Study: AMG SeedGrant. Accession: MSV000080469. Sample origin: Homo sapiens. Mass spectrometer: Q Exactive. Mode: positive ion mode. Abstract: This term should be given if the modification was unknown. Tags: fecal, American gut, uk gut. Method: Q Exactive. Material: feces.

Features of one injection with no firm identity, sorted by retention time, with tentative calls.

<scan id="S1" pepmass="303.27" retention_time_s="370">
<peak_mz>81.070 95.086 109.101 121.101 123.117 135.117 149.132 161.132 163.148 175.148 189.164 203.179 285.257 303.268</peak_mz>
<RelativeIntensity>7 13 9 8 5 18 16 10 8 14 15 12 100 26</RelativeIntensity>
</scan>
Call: Small ions: 161.132 C12H17+, 149.132 C11H17+, 135.117 C10H15+, 123.117 C9H15+, 121.101 C9H13+, 109.101 C8H13+, 95.086 C7H11+, 81.070 C6H9+.

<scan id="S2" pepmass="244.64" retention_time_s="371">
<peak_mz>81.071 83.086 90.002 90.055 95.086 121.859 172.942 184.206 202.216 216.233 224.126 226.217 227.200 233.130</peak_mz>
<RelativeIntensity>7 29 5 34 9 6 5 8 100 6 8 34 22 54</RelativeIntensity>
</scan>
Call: No confident match or formula.

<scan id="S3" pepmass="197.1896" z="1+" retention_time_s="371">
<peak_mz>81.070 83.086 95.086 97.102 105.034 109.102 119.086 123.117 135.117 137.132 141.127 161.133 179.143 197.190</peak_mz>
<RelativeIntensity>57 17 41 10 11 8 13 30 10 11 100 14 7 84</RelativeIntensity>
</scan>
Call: Small ions: 141.127 C9H17O+, 137.132 C10H17+, 123.117 C9H15+, 109.102 C8H13+, 97.102 C7H13+, 95.086 C7H11+, 83.086 C6H11+, 81.070 C6H9+.
